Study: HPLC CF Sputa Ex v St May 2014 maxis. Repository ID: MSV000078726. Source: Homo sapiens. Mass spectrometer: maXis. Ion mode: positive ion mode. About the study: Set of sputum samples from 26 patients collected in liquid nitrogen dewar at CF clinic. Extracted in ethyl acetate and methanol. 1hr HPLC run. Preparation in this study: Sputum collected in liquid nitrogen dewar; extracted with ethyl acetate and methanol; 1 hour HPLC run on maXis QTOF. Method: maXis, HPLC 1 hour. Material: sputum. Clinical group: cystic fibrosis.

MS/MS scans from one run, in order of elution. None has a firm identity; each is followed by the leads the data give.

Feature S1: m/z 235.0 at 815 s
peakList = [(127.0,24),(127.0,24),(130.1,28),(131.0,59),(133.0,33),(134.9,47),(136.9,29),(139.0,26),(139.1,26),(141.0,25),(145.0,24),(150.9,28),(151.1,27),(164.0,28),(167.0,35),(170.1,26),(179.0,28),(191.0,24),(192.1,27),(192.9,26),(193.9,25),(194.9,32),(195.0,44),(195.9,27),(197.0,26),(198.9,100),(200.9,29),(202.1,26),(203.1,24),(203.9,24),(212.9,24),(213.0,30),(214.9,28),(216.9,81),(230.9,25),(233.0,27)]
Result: Reads as inorganic or metal-containing ion. (p = 0.65)

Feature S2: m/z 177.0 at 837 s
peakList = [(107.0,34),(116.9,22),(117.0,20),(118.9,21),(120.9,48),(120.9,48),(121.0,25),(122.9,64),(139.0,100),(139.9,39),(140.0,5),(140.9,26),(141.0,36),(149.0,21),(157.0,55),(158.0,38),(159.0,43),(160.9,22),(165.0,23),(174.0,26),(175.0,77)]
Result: Reads as inorganic or metal-containing ion. (p = 0.65)

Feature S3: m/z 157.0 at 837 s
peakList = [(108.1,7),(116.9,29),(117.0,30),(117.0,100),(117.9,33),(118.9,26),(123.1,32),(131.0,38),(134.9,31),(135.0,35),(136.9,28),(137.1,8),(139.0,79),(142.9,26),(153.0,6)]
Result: Reads as inorganic or metal-containing ion. (p = 0.65)

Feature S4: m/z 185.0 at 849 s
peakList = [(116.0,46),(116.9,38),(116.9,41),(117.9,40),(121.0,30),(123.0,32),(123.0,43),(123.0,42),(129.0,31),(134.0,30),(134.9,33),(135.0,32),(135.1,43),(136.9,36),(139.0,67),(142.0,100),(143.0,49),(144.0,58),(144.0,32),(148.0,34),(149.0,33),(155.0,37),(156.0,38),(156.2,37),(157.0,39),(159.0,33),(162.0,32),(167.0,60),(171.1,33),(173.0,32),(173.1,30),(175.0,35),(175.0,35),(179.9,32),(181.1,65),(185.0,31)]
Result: Reads as inorganic or metal-containing ion. (p = 0.65)

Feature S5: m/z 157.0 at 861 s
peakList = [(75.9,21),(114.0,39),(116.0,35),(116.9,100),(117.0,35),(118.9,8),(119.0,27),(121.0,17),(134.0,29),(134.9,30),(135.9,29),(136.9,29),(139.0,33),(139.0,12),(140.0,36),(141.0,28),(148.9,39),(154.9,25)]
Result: Reads as inorganic or metal-containing ion. (p = 0.65)

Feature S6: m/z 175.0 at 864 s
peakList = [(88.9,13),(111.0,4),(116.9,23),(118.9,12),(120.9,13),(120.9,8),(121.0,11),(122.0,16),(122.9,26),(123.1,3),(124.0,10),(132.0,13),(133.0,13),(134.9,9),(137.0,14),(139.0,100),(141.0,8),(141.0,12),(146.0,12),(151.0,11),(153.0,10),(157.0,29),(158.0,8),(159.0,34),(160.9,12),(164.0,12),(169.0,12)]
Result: Reads as inorganic or metal-containing ion. (p = 0.65)

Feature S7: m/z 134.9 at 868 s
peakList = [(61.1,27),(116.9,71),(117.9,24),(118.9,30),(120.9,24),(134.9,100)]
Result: Reads as inorganic or metal-containing ion. (p = 0.65)

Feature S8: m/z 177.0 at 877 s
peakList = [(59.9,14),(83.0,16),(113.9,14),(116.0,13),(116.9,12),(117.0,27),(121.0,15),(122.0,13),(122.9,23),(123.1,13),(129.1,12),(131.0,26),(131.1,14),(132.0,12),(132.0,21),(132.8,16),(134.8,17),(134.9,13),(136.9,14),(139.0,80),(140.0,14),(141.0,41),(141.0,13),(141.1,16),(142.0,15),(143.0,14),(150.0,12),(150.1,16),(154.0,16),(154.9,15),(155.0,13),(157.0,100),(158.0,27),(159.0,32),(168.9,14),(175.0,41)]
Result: Reads as inorganic or metal-containing ion. (p = 0.65)

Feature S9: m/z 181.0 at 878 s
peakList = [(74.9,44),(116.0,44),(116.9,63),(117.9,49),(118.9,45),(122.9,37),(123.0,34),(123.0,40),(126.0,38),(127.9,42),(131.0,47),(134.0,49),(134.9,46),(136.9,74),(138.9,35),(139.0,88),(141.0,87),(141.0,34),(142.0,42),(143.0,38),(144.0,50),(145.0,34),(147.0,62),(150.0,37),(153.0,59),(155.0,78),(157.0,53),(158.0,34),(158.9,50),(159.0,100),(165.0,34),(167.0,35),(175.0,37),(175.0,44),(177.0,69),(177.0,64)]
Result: Reads as inorganic or metal-containing ion. (p = 0.65)

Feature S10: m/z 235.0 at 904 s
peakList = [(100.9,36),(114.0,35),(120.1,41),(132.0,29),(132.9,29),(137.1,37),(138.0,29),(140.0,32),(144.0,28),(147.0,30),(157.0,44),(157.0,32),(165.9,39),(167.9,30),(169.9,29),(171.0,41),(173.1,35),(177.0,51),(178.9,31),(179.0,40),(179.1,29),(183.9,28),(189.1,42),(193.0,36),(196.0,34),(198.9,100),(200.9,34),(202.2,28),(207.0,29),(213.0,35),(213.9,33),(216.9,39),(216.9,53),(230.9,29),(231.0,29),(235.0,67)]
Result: Reads as inorganic or metal-containing ion. (p = 0.65)

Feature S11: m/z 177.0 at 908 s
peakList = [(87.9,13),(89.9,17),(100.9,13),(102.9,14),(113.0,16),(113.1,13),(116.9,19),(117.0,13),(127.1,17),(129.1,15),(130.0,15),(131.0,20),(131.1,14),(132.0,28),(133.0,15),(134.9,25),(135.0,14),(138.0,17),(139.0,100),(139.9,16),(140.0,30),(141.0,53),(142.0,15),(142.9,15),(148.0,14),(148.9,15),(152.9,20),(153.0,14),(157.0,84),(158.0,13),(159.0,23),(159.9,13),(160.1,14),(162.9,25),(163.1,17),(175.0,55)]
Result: Reads as inorganic or metal-containing ion. (p = 0.65)

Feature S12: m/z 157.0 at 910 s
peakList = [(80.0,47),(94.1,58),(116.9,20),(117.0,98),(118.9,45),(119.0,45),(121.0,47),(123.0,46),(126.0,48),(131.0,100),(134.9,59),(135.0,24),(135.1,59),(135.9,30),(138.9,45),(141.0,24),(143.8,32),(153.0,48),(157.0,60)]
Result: Reads as inorganic or metal-containing ion. (p = 0.65)

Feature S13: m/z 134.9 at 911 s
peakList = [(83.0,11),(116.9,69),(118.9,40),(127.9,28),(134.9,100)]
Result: Reads as inorganic or metal-containing ion. (p = 0.65)

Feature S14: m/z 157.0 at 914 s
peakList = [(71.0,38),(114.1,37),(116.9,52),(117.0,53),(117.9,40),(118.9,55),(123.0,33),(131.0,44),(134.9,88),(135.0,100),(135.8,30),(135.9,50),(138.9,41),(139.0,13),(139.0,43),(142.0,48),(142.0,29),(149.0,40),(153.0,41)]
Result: Reads as inorganic or metal-containing ion. (p = 0.65)

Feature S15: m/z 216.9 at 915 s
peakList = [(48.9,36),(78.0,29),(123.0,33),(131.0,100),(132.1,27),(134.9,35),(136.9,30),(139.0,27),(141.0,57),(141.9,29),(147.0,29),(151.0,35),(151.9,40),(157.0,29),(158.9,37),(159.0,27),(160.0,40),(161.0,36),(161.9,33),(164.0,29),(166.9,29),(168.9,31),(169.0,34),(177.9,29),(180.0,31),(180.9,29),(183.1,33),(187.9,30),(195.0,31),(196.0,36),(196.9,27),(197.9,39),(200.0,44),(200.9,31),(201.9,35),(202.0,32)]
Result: Reads as inorganic or metal-containing ion. (p = 0.65)

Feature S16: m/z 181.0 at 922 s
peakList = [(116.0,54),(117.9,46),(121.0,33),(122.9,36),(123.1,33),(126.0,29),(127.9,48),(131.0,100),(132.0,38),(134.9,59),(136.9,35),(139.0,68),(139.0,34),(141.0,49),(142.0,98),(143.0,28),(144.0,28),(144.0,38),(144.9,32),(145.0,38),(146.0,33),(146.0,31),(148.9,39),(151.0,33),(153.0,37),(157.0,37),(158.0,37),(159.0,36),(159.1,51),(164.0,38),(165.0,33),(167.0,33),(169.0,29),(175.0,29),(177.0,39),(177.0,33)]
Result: Reads as inorganic or metal-containing ion. (p = 0.65)
